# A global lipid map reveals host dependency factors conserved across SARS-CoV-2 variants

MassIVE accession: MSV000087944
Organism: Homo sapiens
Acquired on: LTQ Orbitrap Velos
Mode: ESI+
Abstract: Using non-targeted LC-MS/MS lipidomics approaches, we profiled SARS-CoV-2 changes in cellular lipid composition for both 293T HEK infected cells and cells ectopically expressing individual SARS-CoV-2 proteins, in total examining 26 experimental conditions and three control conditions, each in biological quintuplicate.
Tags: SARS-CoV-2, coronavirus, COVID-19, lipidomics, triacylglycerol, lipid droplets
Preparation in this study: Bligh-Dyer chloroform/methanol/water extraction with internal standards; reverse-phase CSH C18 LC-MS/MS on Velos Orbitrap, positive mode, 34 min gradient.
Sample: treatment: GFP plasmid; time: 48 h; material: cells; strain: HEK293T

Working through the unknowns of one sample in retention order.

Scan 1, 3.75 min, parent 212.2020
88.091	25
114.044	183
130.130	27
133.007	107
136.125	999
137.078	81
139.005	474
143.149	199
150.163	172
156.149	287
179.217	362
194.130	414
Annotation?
The ion is C13H26NO+. Much of the strong signal is not assigned to this ion.

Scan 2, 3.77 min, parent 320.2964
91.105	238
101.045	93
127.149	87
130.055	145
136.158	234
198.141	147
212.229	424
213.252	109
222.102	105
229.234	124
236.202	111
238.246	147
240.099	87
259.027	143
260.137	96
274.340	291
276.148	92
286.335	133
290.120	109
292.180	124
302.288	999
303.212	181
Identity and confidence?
Best ion formula, uncertain: C21H38NO+. Much of the strong signal is not assigned to this ion.

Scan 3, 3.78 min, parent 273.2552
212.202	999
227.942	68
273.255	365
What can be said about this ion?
Best ion formula, uncertain: C15H33N2O2+.
Annotated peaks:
273.255 = precursor
212.202 = C13H26NO+ (C2H7NO lost)

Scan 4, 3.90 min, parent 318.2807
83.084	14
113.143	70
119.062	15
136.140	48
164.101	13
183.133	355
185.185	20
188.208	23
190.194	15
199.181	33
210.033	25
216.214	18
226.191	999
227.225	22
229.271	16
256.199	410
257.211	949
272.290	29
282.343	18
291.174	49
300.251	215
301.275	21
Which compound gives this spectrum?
Best ion formula, uncertain: C21H36NO+. Much of the strong signal is not assigned to this ion.

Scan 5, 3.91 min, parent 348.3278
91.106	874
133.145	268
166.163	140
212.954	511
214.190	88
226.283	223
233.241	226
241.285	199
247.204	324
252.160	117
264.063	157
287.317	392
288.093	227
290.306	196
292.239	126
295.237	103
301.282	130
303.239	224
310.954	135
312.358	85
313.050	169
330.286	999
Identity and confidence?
Best ion formula, uncertain: C23H42NO+. This scan alone may not settle the call. Much of the strong signal is not assigned to this ion.

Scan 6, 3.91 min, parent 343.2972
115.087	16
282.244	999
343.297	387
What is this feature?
Best ion formula, uncertain: C19H39N2O3+.
Annotated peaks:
343.297 = precursor
282.244 = C17H32NO2+ (C2H7NO lost)

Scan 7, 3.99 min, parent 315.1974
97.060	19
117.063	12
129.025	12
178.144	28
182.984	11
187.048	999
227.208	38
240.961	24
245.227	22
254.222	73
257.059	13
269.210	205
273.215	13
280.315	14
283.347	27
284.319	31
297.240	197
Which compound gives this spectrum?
The ion is C20H27O3+. This scan alone may not settle the call. Much of the strong signal is not assigned to this ion.

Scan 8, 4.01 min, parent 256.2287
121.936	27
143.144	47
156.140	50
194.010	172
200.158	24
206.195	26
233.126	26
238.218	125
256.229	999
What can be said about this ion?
The ion is C15H30NO2+. This scan alone may not settle the call.

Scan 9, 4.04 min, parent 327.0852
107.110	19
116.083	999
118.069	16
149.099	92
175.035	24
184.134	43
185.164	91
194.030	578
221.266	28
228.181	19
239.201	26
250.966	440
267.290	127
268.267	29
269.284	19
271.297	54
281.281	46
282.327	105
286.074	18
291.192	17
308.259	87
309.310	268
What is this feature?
Best ion formula, uncertain: C16H16NaO6+. Much of the strong signal is not assigned to this ion.

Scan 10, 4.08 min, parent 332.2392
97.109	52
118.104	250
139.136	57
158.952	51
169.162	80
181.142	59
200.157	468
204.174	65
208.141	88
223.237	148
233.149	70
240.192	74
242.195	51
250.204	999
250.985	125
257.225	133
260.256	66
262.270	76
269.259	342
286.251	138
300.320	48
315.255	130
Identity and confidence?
Best ion formula, uncertain: C24H30N+. This scan alone may not settle the call. Much of the strong signal is not assigned to this ion.

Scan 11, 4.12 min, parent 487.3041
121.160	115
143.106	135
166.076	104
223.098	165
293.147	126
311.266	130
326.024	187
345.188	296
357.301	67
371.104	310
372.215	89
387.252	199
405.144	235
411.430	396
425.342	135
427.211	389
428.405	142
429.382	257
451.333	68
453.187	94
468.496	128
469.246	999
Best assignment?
Best ion formula, uncertain: C24H43N2O8+. This ion alone may not settle the call. Much of the strong signal is not assigned to this ion.

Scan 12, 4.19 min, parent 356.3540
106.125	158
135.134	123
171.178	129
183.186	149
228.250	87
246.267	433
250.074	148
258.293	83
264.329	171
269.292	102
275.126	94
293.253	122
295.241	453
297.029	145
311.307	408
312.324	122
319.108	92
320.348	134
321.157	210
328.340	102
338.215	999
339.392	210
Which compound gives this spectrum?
Best ion formula, uncertain: C22H46NO2+. Much of the strong signal is not assigned to this ion.

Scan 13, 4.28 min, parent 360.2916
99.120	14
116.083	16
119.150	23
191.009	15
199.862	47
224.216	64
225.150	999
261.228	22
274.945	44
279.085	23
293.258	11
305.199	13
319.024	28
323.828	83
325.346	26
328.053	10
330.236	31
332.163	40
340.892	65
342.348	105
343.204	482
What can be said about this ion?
Best ion formula, uncertain: C23H38NO2+. This scan alone may not settle the call. Much of the strong signal is not assigned to this ion.

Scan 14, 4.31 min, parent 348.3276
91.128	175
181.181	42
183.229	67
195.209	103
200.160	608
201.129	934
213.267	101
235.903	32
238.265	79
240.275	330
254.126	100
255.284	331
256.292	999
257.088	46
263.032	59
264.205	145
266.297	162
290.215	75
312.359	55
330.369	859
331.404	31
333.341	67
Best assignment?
The ion is C23H42NO+. This scan alone may not settle the call. Much of the strong signal is not assigned to this ion.

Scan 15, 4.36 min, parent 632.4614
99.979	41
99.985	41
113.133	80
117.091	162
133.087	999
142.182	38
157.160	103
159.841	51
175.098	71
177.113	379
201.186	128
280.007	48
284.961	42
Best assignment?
Tentatively CCCCCCCCOCCOCCOCCOCCOCCOCCOCCOCCOCCOCCOCCO (C30H62O12, [M+NH4]+).
Annotated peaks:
201.186 = C12H25O2+
177.113 = C8H17O4+
175.098 = C8H15O4+
157.160 = C10H21O+
133.087 = C6H13O3+
117.091 = C6H13O2+
113.133 = C8H17+
Ranked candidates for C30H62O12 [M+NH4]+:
65% CCCCCCCCOCCOCCOCCOCCOCCOCCOCCOCCOCCOCCOCCO
35% something else

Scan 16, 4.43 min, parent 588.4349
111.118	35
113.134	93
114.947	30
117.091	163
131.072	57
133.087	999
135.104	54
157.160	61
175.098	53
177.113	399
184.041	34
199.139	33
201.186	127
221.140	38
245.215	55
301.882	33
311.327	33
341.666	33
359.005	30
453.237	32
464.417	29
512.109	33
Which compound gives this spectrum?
Tentatively CCCCCCCCOCCOCCOCCOCCOCCOCCOCCOCCOCCOCCO (C28H58O11, [M+NH4]+).
Annotated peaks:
201.186 = C12H25O2+
177.113 = C8H17O4+
175.098 = C8H15O4+
157.160 = C10H21O+
133.087 = C6H13O3+
117.091 = C6H13O2+
113.134 = C8H17+
Ranked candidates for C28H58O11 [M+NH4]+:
59% CCCCCCCCOCCOCCOCCOCCOCCOCCOCCOCCOCCOCCO
5% CCCCC(CC)COCCOCCOCCOCCOCCOCCOCCOCCOCCOCCO
36% something else

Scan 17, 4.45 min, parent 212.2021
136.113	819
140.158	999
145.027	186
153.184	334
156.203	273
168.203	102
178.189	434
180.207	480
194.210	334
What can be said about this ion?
Best ion formula, uncertain: C13H26NO+. Much of the strong signal is not assigned to this ion.

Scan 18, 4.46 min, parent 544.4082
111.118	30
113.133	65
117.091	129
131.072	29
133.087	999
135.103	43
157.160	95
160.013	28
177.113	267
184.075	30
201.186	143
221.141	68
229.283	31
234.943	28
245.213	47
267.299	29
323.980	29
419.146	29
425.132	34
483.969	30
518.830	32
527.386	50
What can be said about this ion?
Tentatively CCCCCCCCOCCOCCOCCOCCOCCOCCOCCOCCOCCO (C26H54O10, [M+NH4]+).
Annotated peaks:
245.213 = C14H29O3+
201.186 = C12H25O2+
177.113 = C8H17O4+
157.160 = C10H21O+
135.103 = C6H15O3+
133.087 = C6H13O3+
117.091 = C6H13O2+
113.133 = C8H17+
Ranked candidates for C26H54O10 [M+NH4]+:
53% CCCCCCCCOCCOCCOCCOCCOCCOCCOCCOCCOCCO
6% CCCCC(CC)COCCOCCOCCOCCOCCOCCOCCOCCOCCO
41% something else

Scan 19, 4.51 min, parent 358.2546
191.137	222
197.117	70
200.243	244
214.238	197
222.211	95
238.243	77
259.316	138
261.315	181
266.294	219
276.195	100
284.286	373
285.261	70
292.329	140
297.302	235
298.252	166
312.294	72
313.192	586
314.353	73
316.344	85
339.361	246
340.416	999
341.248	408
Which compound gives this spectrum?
Best ion formula, uncertain: C26H32N+. This scan alone may not settle the call. Much of the strong signal is not assigned to this ion.

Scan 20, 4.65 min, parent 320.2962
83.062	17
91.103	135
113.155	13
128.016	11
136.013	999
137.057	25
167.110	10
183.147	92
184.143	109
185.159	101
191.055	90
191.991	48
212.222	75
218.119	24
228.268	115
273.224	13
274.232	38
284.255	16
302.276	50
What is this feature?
Best ion formula, uncertain: C21H38NO+. This scan alone may not settle the call. Much of the strong signal is not assigned to this ion.

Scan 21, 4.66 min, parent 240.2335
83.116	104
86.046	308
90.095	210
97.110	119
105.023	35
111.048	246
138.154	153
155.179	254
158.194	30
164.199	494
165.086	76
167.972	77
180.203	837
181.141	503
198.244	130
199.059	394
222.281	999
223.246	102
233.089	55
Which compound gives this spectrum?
Best ion formula, uncertain: C15H30NO+. This scan alone may not settle the call. Much of the strong signal is not assigned to this ion.

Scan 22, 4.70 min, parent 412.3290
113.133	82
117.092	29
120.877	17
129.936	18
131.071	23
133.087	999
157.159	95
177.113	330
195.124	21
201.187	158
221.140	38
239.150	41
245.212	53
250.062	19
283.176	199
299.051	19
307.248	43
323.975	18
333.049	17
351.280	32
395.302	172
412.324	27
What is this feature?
Tentatively CCCCCCCCOCCOCCOCCOCCOCCOCCO (C20H42O7, [M+NH4]+).
Annotated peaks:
395.302 = C20H43O7+ (NH3 lost)
283.176 = C12H27O7+
239.150 = C10H23O6+
201.187 = C12H25O2+
177.113 = C8H17O4+
157.159 = C10H21O+
133.087 = C6H13O3+
113.133 = C8H17+
Ranked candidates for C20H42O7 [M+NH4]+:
54% CCCCCCCCOCCOCCOCCOCCOCCOCCO
46% something else
